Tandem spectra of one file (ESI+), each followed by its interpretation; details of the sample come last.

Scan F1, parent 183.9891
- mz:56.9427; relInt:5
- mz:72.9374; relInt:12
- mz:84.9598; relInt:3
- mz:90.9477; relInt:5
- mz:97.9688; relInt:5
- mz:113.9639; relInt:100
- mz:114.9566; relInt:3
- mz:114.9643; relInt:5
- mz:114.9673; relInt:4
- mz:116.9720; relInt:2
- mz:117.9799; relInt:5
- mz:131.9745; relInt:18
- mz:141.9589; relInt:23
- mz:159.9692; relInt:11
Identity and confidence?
Reads as inorganic or metal-containing ion. Confidence 0.80. Eluted at 597 s.

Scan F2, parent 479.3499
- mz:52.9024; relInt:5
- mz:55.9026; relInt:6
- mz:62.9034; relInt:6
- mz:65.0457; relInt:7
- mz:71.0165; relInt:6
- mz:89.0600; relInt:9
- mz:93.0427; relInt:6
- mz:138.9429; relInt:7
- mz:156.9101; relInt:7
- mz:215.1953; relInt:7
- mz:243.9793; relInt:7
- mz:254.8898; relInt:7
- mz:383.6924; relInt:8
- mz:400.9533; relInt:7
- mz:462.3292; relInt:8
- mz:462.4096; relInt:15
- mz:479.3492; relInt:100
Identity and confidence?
The ion is C30H48NaO3+. Another ion of the same compound would help confirm this. Eluted at 445 s.

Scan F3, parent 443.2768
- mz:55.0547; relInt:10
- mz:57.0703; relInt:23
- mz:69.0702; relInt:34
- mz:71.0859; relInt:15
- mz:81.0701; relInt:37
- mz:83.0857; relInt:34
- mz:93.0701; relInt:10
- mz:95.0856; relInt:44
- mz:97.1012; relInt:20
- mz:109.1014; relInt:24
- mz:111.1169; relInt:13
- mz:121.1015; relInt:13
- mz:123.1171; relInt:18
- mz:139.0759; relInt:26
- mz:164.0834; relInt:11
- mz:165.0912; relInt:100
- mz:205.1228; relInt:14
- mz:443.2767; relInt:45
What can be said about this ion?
Tentative composition C25H40NaO5+. Confidence 0.59. Eluted at 446 s.
Peak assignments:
443.2767: C25H40NaO5+ precursor
205.1228: C13H17O2+
165.0912: C10H13O2+
164.0834: C10H12O2+•
139.0759: C8H11O2+
123.1171: C9H15+
121.1015: C9H13+
111.1169: C8H15+
109.1014: C8H13+
97.1012: C7H13+
95.0856: C7H11+
93.0701: C7H9+
83.0857: C6H11+
81.0701: C6H9+
71.0859: C5H11+
69.0702: C5H9+
57.0703: C4H9+
55.0547: C4H7+

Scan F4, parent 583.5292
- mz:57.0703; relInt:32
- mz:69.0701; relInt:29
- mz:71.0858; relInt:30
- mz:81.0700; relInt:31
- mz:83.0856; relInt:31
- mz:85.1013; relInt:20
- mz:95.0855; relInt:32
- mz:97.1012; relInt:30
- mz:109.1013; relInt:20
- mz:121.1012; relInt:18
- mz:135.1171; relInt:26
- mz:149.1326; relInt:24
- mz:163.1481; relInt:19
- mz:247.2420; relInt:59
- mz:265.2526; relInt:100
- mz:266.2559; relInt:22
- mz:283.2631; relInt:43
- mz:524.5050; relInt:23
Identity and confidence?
Ion C36H71O5+, likely [M+H]+ of C36H70O5; structure open. A better scan would help confirm this. Confidence 0.86. Eluted at 468 s.
Ranked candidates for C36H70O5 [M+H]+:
12-(12-hydroxyoctadecanoyloxy)octadecanoic acid, CCCCCCC(O)CCCCCCCCCCC(=O)OC(CCCCCC)CCCCCCCCCCC(=O)O 0.13
12-(7-hydroxyoctadecanoyloxy)octadecanoic acid, CCCCCCCCCCCC(O)CCCCCC(=O)OC(CCCCCC)CCCCCCCCCCC(=O)O 0.04
8-hydroxyoctadecanoyl 8-hydroxyoctadecanoate, CCCCCCCCCCC(O)CCCCCCC(=O)OC(=O)CCCCCCC(O)CCCCCCCCCC 0.03
something else 0.80
Peak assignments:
283.2631: C18H35O2+
265.2526: C18H33O+
247.2420: C18H31+
163.1481: C12H19+
149.1326: C11H17+
135.1171: C10H15+
121.1012: C9H13+
109.1013: C8H13+
97.1012: C7H13+
95.0855: C7H11+
85.1013: C6H13+
83.0856: C6H11+
81.0700: C6H9+
71.0858: C5H11+
69.0701: C5H9+
57.0703: C4H9+

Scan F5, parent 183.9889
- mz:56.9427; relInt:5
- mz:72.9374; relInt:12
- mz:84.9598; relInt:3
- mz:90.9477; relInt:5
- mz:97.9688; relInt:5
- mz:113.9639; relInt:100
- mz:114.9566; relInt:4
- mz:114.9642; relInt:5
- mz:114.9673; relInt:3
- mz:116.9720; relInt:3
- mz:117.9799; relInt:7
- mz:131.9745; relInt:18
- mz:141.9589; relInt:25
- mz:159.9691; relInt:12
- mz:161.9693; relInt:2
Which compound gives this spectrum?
Reads as inorganic or metal-containing ion. Confidence 0.80. Eluted at 562 s.

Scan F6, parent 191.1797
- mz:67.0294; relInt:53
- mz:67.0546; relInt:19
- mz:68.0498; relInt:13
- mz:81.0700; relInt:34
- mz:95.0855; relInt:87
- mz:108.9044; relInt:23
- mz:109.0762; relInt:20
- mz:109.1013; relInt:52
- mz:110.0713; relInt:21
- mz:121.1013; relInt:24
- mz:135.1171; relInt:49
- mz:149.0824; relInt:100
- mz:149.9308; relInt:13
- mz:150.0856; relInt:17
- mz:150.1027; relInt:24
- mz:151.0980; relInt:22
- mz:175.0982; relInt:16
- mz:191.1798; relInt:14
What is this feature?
The ion is C14H23+. Much of the strong signal is not assigned to this ion. Eluted at 493 s.

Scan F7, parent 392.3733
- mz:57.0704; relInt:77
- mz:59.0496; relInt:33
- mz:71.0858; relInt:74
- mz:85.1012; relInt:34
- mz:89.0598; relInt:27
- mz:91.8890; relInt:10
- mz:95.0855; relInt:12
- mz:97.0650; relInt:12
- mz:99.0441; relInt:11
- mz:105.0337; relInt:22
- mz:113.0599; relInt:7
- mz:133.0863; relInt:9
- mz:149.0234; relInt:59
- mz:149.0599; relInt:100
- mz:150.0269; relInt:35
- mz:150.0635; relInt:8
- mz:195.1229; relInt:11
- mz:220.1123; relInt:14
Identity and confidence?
Tentative composition C22H50NO4+. Likely class: Organooxygen compounds. Confidence 0.73. Eluted at 441 s.
Ranked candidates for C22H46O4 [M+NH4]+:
2-[2-(2-hexadecoxyethoxy)ethoxy]ethanol, CCCCCCCCCCCCCCCCOCCOCCOCCO 0.23
CCCCCCCCCCCCCOCC(C)OCC(C)OCC(C)O (in silico) 0.06
something else 0.71
Peak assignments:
113.0599: C6H9O2+
99.0441: C5H7O2+
97.0650: C6H9O+
95.0855: C7H11+
85.1012: C6H13+
71.0858: C5H11+
59.0496: C3H7O+
57.0704: C4H9+

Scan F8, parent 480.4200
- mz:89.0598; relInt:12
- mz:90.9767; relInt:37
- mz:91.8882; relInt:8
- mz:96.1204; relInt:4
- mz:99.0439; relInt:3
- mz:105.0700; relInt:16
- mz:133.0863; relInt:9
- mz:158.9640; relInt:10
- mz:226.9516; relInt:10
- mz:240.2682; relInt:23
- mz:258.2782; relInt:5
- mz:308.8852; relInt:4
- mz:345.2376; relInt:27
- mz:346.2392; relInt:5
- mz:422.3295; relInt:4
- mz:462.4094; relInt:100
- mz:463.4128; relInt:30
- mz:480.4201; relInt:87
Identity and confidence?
Precursor loses H2O to 462.4094. Fragments with one fitting formula: 133.0863 C6H13O3+, 105.0700 C8H9+, 89.0598 C4H9O2+. No formula scored well. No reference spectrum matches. Eluted at 495 s.

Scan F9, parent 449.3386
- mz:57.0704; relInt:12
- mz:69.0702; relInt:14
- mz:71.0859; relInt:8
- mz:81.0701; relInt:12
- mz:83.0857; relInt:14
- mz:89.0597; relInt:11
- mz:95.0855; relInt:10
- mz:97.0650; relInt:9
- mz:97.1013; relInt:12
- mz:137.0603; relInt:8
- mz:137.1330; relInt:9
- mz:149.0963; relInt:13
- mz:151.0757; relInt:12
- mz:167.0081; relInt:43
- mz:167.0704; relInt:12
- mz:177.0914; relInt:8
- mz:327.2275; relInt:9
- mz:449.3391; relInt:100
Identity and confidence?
Ion C29H46NaO2+, likely [M+Na]+ of C29H46O2; structure open. Another ion of the same compound would help confirm this. Confidence 0.89. Eluted at 434 s.
Peak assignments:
449.3391: C29H46NaO2+ precursor
177.0914: C11H13O2+
151.0757: C9H11O2+
149.0963: C10H13O+
137.1330: C10H17+
137.0603: C8H9O2+
97.1013: C7H13+
97.0650: C6H9O+
95.0855: C7H11+
83.0857: C6H11+
81.0701: C6H9+
71.0859: C5H11+
69.0702: C5H9+
57.0704: C4H9+

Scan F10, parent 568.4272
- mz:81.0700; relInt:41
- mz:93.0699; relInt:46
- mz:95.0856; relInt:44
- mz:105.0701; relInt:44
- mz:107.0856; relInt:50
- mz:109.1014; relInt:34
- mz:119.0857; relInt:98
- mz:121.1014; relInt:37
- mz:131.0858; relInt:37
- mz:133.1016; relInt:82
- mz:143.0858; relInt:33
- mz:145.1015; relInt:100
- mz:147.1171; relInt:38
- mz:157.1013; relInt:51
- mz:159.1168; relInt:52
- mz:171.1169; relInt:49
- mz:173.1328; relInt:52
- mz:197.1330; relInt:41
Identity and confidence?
Fragments with one fitting formula: 173.1328 C13H17+, 171.1169 C13H15+, 159.1168 C12H15+, 157.1013 C12H13+, 147.1171 C11H15+, 145.1015 C11H13+, 143.0858 C11H11+, 133.1016 C10H13+, 131.0858 C10H11+, 121.1014 C9H13+, 119.0857 C9H11+, 109.1014 C8H13+, 107.0856 C8H11+, 105.0701 C8H9+, 95.0856 C7H11+, 93.0699 C7H9+, 81.0700 C6H9+. No formula scored well. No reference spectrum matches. Eluted at 450 s.

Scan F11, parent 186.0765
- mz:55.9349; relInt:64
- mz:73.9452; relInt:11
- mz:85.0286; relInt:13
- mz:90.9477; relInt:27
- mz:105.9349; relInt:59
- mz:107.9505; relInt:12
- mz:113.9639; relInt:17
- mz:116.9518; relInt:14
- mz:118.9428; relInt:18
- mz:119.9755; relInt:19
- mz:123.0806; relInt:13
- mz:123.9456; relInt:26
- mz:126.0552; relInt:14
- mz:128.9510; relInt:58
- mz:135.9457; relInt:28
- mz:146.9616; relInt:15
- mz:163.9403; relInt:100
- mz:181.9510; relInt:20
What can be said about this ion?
Reads as inorganic or metal-containing ion. Confidence 0.80. Eluted at 535 s.

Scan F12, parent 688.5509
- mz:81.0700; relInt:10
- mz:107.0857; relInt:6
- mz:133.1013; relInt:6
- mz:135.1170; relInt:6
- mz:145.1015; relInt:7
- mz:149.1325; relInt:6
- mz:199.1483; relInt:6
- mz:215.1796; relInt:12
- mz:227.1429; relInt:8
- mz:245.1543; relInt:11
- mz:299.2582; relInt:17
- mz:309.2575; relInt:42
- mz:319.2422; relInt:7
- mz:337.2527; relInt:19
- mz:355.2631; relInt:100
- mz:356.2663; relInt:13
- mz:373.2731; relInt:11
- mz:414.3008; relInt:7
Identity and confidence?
Ion C42H74NO6+, likely [M+NH4]+ of C42H70O6; structure open. A better scan would help confirm this. Confidence 0.90. Eluted at 471 s.
Ranked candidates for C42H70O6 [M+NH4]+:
cholic acid-C18:2, CCCCCC=CCC=CCCCCCCCC(=O)OC1CCC2(C)C(C1)CC(O)C1C2CC(O)C2(C)C(C(C)CCC(=O)O)CCC12 0.22
something else 0.78
Peak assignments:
414.3008: C26H40NO3+
355.2631: C24H35O2+
337.2527: C24H33O+
319.2422: C24H31+
309.2575: C23H33+
299.2582: C18H35O3+
245.1543: C16H21O2+
227.1429: C16H19O+
215.1796: C16H23+
199.1483: C15H19+
149.1325: C11H17+
145.1015: C11H13+
135.1170: C10H15+
133.1013: C10H13+
107.0857: C8H11+
81.0700: C6H9+

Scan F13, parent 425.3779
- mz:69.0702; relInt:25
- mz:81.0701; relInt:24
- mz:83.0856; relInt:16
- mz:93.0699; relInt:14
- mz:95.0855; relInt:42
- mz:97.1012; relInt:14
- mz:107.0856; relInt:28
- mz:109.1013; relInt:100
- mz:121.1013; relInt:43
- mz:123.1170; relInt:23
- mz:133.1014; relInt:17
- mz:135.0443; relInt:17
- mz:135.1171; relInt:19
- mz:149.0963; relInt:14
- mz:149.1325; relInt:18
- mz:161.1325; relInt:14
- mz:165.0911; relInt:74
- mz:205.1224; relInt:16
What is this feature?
Fragments with one fitting formula: 165.0911 C10H13O2+, 161.1325 C12H17+, 149.1325 C11H17+, 149.0963 C10H13O+, 135.1171 C10H15+, 133.1014 C10H13+, 123.1170 C9H15+, 121.1013 C9H13+, 109.1013 C8H13+, 107.0856 C8H11+, 97.1012 C7H13+, 95.0855 C7H11+, 93.0699 C7H9+, 83.0856 C6H11+, 81.0701 C6H9+, 69.0702 C5H9+. No formula scored well. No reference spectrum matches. Eluted at 425 s.

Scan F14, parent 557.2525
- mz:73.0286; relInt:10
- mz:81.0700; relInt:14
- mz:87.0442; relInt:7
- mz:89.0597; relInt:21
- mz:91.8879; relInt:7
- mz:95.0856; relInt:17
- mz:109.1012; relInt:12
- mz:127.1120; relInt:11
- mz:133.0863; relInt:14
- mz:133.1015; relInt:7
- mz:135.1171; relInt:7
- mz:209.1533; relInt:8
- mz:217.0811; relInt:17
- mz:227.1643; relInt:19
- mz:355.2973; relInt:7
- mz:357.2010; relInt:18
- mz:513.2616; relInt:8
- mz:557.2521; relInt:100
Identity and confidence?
Fragments with one fitting formula: 135.1171 C10H15+, 133.1015 C10H13+, 133.0863 C6H13O3+, 127.1120 C8H15O+, 109.1012 C8H13+, 95.0856 C7H11+, 89.0597 C4H9O2+, 87.0442 C4H7O2+, 81.0700 C6H9+, 73.0286 C3H5O2+. Possible markers: 133.0863 (polyethylene glycol unit), 89.0597 (polyethylene glycol unit). No formula scored well. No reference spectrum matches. Eluted at 424 s.

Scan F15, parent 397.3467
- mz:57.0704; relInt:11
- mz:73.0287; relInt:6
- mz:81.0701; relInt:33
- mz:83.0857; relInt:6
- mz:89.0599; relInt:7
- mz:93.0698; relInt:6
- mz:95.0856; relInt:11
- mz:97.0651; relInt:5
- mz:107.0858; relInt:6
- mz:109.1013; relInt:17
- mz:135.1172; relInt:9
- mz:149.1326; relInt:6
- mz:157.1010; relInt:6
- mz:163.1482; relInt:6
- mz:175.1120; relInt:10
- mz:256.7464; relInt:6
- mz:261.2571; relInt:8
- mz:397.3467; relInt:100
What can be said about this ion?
Tentative composition C28H45O+. Likely class: Steroids and steroid derivatives. Confidence 0.83. Eluted at 446 s.
Ranked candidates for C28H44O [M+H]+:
CC(C)CCCC(C)C1CCC2C3CC45C=CC(=O)C4CCC5(C)C3CCC12C 0.10
Vitamin D2, C=C1CCC(O)CC1=CC=C1CCCC2(C)C1CCC2C(C)C=CC(C)C(C)C 0.06
CC(C)CCCC(C)C1CCC2C3CC(C=O)=C4C=CCCC4(C)C3CCC12C 0.04
something else 0.80
Peak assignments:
397.3467: C28H45O+ precursor
261.2571: C19H33+
175.1120: C12H15O+
163.1482: C12H19+
157.1010: C12H13+
149.1326: C11H17+
135.1172: C10H15+
109.1013: C8H13+
107.0858: C8H11+
97.0651: C6H9O+
95.0856: C7H11+
93.0698: C7H9+
83.0857: C6H11+
81.0701: C6H9+
57.0704: C4H9+

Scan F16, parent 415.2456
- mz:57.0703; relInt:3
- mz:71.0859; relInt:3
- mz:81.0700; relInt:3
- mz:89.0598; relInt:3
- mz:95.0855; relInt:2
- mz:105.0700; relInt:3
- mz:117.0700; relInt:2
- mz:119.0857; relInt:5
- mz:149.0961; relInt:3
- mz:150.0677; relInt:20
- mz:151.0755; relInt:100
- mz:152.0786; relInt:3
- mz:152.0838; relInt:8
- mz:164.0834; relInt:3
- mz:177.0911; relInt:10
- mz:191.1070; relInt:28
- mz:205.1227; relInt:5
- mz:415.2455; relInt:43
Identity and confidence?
Tentatively 2-(2-dodecanoyloxyethoxy)ethyl benzoate, CCCCCCCCCCCC(=O)OCCOCCOC(=O)c1ccccc1 or a related isomer (C23H36O5, [M+Na]+). Another ion of the same compound would help confirm this. Confidence 0.60. Eluted at 424 s.
Peak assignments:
415.2455: C23H36NaO5+ precursor
205.1227: C13H17O2+
191.1070: C12H15O2+
177.0911: C11H13O2+
151.0755: C9H11O2+
150.0677: C9H10O2+•
119.0857: C9H11+

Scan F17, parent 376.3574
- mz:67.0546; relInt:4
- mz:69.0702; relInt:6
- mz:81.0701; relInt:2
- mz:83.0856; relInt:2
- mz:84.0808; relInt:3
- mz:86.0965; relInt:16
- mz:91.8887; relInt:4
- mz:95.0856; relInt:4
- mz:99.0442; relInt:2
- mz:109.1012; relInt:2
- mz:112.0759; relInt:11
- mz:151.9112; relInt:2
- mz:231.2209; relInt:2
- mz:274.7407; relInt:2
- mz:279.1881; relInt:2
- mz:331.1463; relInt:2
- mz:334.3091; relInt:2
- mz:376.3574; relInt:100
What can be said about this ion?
A weak lead: FA 20:2 amide of piperidine, C25H45NO, [M+H]+. Confidence 0.61. Eluted at 476 s.
Peak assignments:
376.3574: C25H46NO+ precursor
112.0759: C6H10NO+
109.1012: C8H13+
95.0856: C7H11+
86.0965: C5H12N+
84.0808: C5H10N+
83.0856: C6H11+
81.0701: C6H9+
69.0702: C5H9+
67.0546: C5H7+

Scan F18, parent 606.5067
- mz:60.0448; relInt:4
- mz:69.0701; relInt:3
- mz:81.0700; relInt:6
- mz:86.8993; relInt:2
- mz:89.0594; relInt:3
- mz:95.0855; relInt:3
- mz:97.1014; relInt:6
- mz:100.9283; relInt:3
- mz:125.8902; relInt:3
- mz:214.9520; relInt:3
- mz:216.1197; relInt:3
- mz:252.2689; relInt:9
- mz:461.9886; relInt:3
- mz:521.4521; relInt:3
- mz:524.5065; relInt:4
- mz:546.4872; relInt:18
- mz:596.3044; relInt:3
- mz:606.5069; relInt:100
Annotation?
Tentative composition C35H69NNaO5+. Another ion of the same compound would help confirm this. Confidence 0.77. Eluted at 491 s.
Peak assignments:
606.5069: C35H69NNaO5+ precursor
546.4872: C33H65NNaO3+ loss of C2H4O2
252.2689: C17H34N+
97.1014: C7H13+
95.0855: C7H11+
81.0700: C6H9+
69.0701: C5H9+
60.0448: C2H6NO+

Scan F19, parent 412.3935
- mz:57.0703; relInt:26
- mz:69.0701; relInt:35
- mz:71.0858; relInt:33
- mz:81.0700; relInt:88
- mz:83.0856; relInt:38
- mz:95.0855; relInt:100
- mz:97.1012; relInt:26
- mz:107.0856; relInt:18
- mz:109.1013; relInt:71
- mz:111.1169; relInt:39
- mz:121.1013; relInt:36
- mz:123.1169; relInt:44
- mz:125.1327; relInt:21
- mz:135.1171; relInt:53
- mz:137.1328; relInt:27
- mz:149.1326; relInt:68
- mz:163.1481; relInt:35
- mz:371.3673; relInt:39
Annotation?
Tentative composition C29H50N+. A better scan would help confirm this. Confidence 0.75. Eluted at 468 s.
Peak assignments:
371.3673: C27H47+ loss of C2H3N
163.1481: C12H19+
149.1326: C11H17+
137.1328: C10H17+
135.1171: C10H15+
125.1327: C9H17+
123.1169: C9H15+
121.1013: C9H13+
111.1169: C8H15+
109.1013: C8H13+
107.0856: C8H11+
97.1012: C7H13+
95.0855: C7H11+
83.0856: C6H11+
81.0700: C6H9+
71.0858: C5H11+
69.0701: C5H9+
57.0703: C4H9+

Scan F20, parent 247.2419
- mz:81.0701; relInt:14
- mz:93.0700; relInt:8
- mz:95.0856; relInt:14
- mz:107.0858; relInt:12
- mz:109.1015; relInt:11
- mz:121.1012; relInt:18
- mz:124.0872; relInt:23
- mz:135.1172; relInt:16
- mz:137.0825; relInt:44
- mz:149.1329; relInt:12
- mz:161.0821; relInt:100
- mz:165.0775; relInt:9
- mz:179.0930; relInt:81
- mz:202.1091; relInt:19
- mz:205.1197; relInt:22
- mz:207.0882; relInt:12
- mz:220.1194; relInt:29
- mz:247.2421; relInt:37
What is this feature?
The ion is C18H31+. Much of the strong signal is not assigned to this ion. Eluted at 461 s.

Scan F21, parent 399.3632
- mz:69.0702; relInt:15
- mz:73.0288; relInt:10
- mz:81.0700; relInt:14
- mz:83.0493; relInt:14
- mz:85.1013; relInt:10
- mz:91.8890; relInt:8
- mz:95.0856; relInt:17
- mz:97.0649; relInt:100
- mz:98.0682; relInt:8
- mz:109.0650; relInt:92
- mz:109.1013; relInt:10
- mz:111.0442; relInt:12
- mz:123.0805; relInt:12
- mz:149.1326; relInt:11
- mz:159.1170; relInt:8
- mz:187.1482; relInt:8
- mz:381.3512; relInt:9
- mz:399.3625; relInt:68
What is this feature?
Tentatively campest-4-en-3-one, CC(C)C(C)CCC(C)C1CCC2C3CCC4=CC(=O)CCC4(C)C3CCC12C (C28H46O, [M+H]+). Likely class: Steroids and steroid derivatives. Confidence 0.66. Eluted at 466 s.
Ranked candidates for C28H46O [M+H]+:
campest-4-en-3-one, CC(C)C(C)CCC(C)C1CCC2C3CCC4=CC(=O)CCC4(C)C3CCC12C 0.66
CCC(C)CCCC(C)C1CCC2C3CCC4=CC(=O)CCC4(C)C3CCC12C 0.03
something else 0.31
Peak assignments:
399.3625: C28H47O+ precursor
381.3512: C28H45+ loss of H2O
187.1482: C14H19+
159.1170: C12H15+
149.1326: C11H17+
123.0805: C8H11O+
109.1013: C8H13+
109.0650: C7H9O+
97.0649: C6H9O+
95.0856: C7H11+
85.1013: C6H13+
83.0493: C5H7O+
81.0700: C6H9+
69.0702: C5H9+

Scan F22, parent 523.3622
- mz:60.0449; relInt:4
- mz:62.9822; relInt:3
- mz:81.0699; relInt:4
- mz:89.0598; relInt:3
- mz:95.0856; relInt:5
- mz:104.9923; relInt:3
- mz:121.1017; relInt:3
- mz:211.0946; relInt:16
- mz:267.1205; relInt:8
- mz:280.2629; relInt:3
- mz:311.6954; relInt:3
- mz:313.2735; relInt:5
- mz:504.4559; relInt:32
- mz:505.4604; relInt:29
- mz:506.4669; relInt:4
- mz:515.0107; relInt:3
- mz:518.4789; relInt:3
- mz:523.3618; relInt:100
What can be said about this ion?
Tentative composition C28H52NaO7+. A better scan would help confirm this. Eluted at 426 s.

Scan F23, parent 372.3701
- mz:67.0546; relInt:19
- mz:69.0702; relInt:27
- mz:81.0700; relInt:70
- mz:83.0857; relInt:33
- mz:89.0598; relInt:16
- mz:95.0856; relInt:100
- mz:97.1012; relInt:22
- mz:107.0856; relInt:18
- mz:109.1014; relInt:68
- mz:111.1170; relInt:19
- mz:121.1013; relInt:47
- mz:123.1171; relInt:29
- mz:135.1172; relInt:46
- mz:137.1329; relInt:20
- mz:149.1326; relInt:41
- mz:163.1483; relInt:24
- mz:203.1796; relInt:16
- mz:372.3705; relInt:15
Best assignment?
Fragments with one fitting formula: 163.1483 C12H19+, 149.1326 C11H17+, 137.1329 C10H17+, 135.1172 C10H15+, 123.1171 C9H15+, 121.1013 C9H13+, 111.1170 C8H15+, 109.1014 C8H13+, 107.0856 C8H11+, 97.1012 C7H13+, 95.0856 C7H11+, 89.0598 C4H9O2+, 83.0857 C6H11+, 81.0700 C6H9+, 69.0702 C5H9+, 67.0546 C5H7+. Possible markers: 89.0598 (polyethylene glycol unit). No formula scored well. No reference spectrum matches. Eluted at 479 s.

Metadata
Species: Homo sapiens
Mass spectrometer: Q Exactive
Study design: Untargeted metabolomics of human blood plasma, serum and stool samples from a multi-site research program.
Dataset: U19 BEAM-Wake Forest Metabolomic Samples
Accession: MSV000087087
